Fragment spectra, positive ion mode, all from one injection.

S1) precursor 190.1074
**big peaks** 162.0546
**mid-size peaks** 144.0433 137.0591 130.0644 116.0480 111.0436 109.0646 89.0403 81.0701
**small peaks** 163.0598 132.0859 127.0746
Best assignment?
Ion C8H16NO4+, likely [M+NH4]+ of C8H12O4; structure open. Some main peaks are unassigned, so the spectrum may be mixed. RT = 75 s

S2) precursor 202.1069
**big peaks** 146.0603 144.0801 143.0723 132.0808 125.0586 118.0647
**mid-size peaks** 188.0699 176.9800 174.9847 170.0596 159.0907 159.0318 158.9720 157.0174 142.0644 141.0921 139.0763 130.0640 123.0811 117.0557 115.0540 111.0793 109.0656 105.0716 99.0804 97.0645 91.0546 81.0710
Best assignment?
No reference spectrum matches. Tentative formulas, best first: C9H16NO4+ 0.75. Under C9H16NO4+: peaks explained: 143.0723 C7H11O3+, 141.0921 C8H13O2+, 139.0763 C8H11O2+, 130.0640 C9H8N+, 125.0586 C7H9O2+, 123.0811 C8H11O+, 118.0647 C8H8N+, 117.0557 C5H9O3+, 111.0793 C7H11O+, 109.0656 C7H9O+, 105.0716 C8H9+, 99.0804 C6H11O+, 97.0645 C6H9O+, 91.0546 C7H7+, 81.0710 C6H9+. RT = 52 s

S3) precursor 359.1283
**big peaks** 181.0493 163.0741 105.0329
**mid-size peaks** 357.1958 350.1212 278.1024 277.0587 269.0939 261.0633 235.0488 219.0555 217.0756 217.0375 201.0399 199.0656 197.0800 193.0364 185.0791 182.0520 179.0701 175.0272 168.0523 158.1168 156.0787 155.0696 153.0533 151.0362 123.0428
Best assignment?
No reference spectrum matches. No confident formula. RT = 136 s

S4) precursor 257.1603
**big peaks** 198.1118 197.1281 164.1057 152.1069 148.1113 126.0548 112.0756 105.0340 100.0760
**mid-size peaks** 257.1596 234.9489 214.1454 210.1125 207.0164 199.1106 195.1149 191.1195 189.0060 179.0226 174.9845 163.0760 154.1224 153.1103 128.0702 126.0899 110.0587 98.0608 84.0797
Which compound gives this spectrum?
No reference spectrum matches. Tentative formulas, best first: C11H21N4O3+ 0.85. The first would be C11H20N4O3 as [M+H]+. Under C11H21N4O3+: main product ions: 198.1118 C10H16NO3+, 197.1281 C10H17N2O2+, 195.1149 C10H15N2O2+, 154.1224 C9H16NO+, 152.1069 C9H14NO+, 148.1113 C10H14N+, 128.0702 C6H10NO2+, 126.0548 C6H8NO2+, 112.0756 C6H10NO+, 105.0340 C7H5O+, 100.0760 C5H10NO+, 98.0608 C5H8NO+, 84.0797 C5H10N+. RT = 36 s

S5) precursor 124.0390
**big peaks** 124.0391 [precursor] 96.0442 [C5H6NO+] 80.0491 [C5H6N+] 78.0341 [C5H4N+]
**mid-size peaks** 81.0531 79.0421
Annotation?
[M+H]+ of C6H5NO2, probably nicotinic acid, O=C(O)c1cccnc1. Likely class: Pyridines and derivatives. RT = 21 s.
Ranked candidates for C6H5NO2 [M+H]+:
  nicotinic acid, O=C(O)c1cccnc1, p=89%
  other, p=11%

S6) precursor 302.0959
**big peaks** 168.0474 [C8H10NOS+] 137.0824 136.0756 [C8H10NO+] 135.0551 [C7H7N2O+]
**mid-size peaks** 302.0967 [precursor] 269.1153 169.0510 154.0859 [C8H12NO2+] 108.0799 [C7H10N+]
Best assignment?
Tentatively Cc1c[nH]c(CSc2nc3ccc(O)cc3[nH]2)c(C)c1=O (C15H15N3O2S, [M+H]+). RT = 99 s.
Ranked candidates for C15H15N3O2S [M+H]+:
  Cc1c[nH]c(CSc2nc3ccc(O)cc3[nH]2)c(C)c1=O, p=57%
  COc1ccnc(CSc2nc3c(O)cccc3[nH]2)c1C (in silico), p=4%
  other, p=39%

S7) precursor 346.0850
**big peaks** 212.0368 185.0805 154.0612 [C6H8N3O2+] 153.0545 [C8H9O3+] 135.0553 [C7H7N2O+]
**mid-size peaks** 346.0840 [precursor] 313.1074 235.0489 217.0392 213.0401 198.0568 198.0222 [C8H8NO3S+] 186.0825 181.0741 170.0580 166.0195 150.0545 [C8H8NO2+] 125.0586
**small peaks** 180.0669 [C9H10NO3+] 152.0684 139.0388 [C7H7O3+]
Annotation?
Ion C16H16N3O4S+, likely [M+H]+ of C16H15N3O4S; structure open. Likely class: Benzimidazoles. RT = 131 s

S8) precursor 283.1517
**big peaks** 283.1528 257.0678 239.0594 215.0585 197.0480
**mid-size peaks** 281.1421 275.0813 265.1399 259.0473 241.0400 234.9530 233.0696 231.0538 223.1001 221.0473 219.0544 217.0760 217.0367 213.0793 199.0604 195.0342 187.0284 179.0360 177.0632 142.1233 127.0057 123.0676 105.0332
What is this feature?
Tentative composition C13H24NaO5+. Some main peaks are unassigned, so the spectrum may be mixed. RT = 99 s

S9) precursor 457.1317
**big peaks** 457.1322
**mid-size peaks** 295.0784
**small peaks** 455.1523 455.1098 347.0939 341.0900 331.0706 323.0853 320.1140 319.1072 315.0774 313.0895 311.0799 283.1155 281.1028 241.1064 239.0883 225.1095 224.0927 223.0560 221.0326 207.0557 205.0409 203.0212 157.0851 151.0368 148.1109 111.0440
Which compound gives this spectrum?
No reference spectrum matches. No confident formula. Losses from the precursor: C6H10O5 to 295.0784, C6H8O6 to 281.1028. RT = 44 s

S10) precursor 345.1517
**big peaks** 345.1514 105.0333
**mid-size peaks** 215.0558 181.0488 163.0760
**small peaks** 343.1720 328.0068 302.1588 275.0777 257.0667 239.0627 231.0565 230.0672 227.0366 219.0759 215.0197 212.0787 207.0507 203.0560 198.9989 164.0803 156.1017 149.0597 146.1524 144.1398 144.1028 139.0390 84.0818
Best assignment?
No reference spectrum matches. No confident formula. Low-mass fragments fit 84.0818 C5H10N+. RT = 96 s

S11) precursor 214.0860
**big peaks** 168.0799 [C12H10N+] 167.0721 154.0645 [C11H8N+]
**mid-size peaks** 181.0853 174.9864 172.0775 [C11H10NO+] 169.0844 163.0750 155.0713 144.0803 [C10H10N+] 135.0805 134.0569 130.0632 106.0646 [C7H8N+] 106.0371 105.0344 [C7H5O+] 95.0490 [C6H7O+] 84.9596
**small peaks** 181.0496 170.0957 [C12H12N+] 142.9828 141.0723 123.0808 107.0825 91.0525
Identity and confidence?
Ion C13H12NO2+, likely [M+H]+ of C13H11NO2; structure open. RT = 144 s

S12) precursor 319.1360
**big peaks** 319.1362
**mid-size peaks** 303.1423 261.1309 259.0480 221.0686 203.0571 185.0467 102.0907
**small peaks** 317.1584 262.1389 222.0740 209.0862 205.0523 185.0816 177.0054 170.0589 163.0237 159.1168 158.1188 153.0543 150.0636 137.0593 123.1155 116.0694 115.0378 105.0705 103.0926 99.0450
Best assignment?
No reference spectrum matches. No confident formula. Low-mass fragments fit 116.0694 C5H10NO2+. RT = 130 s

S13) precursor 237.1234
**big peaks** 193.1351 [C11H17N2O+] 175.1216 [C11H15N2+] 148.1117 [C10H14N+] 120.0804 [C8H10N+] 105.0336 [C7H5O+]
**mid-size peaks** 237.1235 [precursor] 235.1442 234.9521 219.1141 [C12H15N2O2+] 217.0979 190.0646 189.0443 179.1180 [C10H15N2O+] 164.0764 163.0743 [C10H11O2+] 162.0668 161.1074 [C10H13N2+] 160.1072 149.0732 148.0758 [C9H10NO+] 147.0899 146.0612 [C9H8NO+] 132.0795 [C9H10N+] 123.0527 121.0710 103.0540 [C8H7+] 94.0662 [C6H8N+] 84.0810 [C5H10N+]
What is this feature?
Tentative composition C12H17N2O3+. A better scan would help confirm this. RT = 42 s

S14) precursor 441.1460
**big peaks** 441.1438 [precursor] 254.1008 204.0437 124.0861 [C6H10N3+] 108.0440 [C6H6NO+]
**mid-size peaks** 359.1270 337.0831 321.0961 318.0623 283.1122 [C13H19N2O3S+] 281.1462 278.1004 269.1002 257.1361 255.1052 253.1019 240.0738 233.0791 229.0669 225.1077 203.0572 186.0345 168.0533 156.0103 148.0369 145.0493 122.0602 [C7H8NO+] 92.0489 [C6H6N+]
Best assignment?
Ion C18H25N4O7S+, likely [M+H]+ of C18H24N4O7S; structure open. Likely class: Benzene and substituted derivatives. RT = 67 s.
Ranked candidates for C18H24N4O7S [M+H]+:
  Cc1cc(C)nc(NS(=O)(=O)c2ccc(NC3OC(CO)C(O)C(O)C3O)cc2)n1, p=43%
  other, p=57%

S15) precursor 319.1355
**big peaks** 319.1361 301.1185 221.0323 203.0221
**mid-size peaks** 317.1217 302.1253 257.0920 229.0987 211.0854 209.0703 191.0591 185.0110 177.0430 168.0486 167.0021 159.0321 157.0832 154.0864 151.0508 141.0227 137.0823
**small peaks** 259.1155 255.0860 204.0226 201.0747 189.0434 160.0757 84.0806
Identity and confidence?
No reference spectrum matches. No confident formula. Losses from the precursor: C2H4O2 to 259.1155, C6H10O5 to 157.0832. Low-mass fragments fit 84.0806 C5H10N+. RT = 42 s

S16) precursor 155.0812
**big peaks** 95.0601 [C5H7N2+]
**mid-size peaks** 137.0710 [C7H9N2O+] 136.0136 110.0596 [C6H8NO+] 110.0344 109.0758 [C6H9N2+] 96.0643
**small peaks** 153.0593
Best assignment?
Ion C7H11N2O2+, likely [M+H]+ of C7H10N2O2; structure open. RT = 21 s.
Ranked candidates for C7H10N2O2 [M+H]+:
  3-(3-methylimidazol-4-yl)propanoic acid, Cn1cncc1CCC(=O)O, p=15%
  other, p=85%

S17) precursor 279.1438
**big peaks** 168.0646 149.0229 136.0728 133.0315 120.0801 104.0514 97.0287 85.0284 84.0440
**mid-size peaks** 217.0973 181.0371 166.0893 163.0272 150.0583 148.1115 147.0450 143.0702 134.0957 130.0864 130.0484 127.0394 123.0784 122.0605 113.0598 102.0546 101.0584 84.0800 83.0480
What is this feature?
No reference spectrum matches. No confident formula. Low-mass fragments fit 102.0546 C4H8NO2+, 84.0800 C5H10N+. RT = 31 s

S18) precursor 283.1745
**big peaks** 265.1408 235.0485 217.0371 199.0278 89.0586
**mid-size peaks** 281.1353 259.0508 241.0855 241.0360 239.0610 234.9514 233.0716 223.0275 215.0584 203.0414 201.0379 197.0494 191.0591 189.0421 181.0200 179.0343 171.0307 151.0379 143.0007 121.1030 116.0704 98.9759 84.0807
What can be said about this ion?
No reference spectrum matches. No confident formula. Low-mass fragments fit 121.1030 C9H13+, 116.0704 C5H10NO2+, 89.0586 C4H9O2+, 84.0807 C5H10N+. RT = 110 s

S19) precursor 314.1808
**big peaks** 149.0596 [C9H9O2+] 143.0702 [C7H11O3+] 113.0592 [C6H9O2+] 101.0590 [C5H9O2+] 97.0283 [C5H5O2+] 85.0285 [C4H5O2+]
**mid-size peaks** 312.1498 185.0811 [C9H13O4+] 177.0604 173.0127 167.0694 [C9H11O3+] 161.0799 [C7H13O4+] 155.0700 [C8H11O3+] 144.0734 141.0546 [C7H9O3+] 139.0759 [C8H11O2+] 127.0746 [C7H11O2+] 127.0384 [C6H7O3+] 120.0801 119.0704 [C5H11O3+] 116.0698 111.0432 [C6H7O2+] 109.0282 [C6H5O2+] 105.0326 [C7H5O+] 103.0388 [C4H7O3+] 99.0435 [C5H7O2+] 87.0430 [C4H7O2+] 83.0488 [C5H7O+]
What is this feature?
Ion C12H28NO8+, likely [M+NH4]+ of C12H24O8; structure open. RT = 29 s

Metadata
Sample origin: Homo sapiens
Mass spectrometer: impact
Run details: extract: methanol-water (1:1); material: feces; clinical group: type 1 diabetes; method: C18 reverse phase, positive ESI, Bruker Maxis Impact
Project: SEED Grants - - Fecal
